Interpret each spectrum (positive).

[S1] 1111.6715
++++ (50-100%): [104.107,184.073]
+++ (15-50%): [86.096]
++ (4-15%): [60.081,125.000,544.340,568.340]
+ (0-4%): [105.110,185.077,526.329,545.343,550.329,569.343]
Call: By mass alone: 104.107 C5H14NO+, 86.096 C5H12N+. It comes off at 6.1 min.

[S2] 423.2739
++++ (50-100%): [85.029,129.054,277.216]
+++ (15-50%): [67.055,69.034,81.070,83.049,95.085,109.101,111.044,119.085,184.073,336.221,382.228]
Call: Tentative composition C24H39O6+. This scan alone may not settle the call. Estimated probability 0.77. It comes off at 6.1 min.
Peak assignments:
  m/z 67.055 C5H7+
  m/z 69.034 C4H5O+
  m/z 81.070 C6H9+
  m/z 83.049 C5H7O+
  m/z 85.029 C4H5O2+
  m/z 95.085 C7H11+
  m/z 109.101 C8H13+
  m/z 111.044 C6H7O2+
  m/z 119.085 C9H11+
  m/z 129.054 C6H9O3+
  m/z 184.073 C9H12O4+•
  m/z 277.216 C18H29O2+

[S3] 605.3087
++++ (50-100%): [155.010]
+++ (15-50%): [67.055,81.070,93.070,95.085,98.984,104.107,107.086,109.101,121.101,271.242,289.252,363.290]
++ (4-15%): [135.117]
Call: Tentative composition C29H50O11P+. Estimated probability 0.71. It comes off at 6.1 min.
Peak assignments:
  m/z 67.055 C5H7+
  m/z 81.070 C6H9+
  m/z 93.070 C7H9+
  m/z 95.085 C7H11+
  m/z 98.984 H4O4P+
  m/z 107.086 C8H11+
  m/z 109.101 C8H13+
  m/z 121.101 C9H13+
  m/z 135.117 C10H15+
  m/z 155.010 C3H8O5P+
  m/z 271.242 C20H31+
  m/z 289.252 C20H33O+
  m/z 363.290 C23H39O3+

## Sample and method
Species: Mus musculus
Acquired on: Q Exactive
Preparation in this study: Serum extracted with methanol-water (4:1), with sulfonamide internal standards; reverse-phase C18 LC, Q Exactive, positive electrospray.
This injection: strain: C57BL/6N; extract: methanol-water (4:1); material: serum; treatment: sleep deprivation; method: C18 reverse phase, positive mode, Q Exactive
Dataset: ONR Primary - plasma
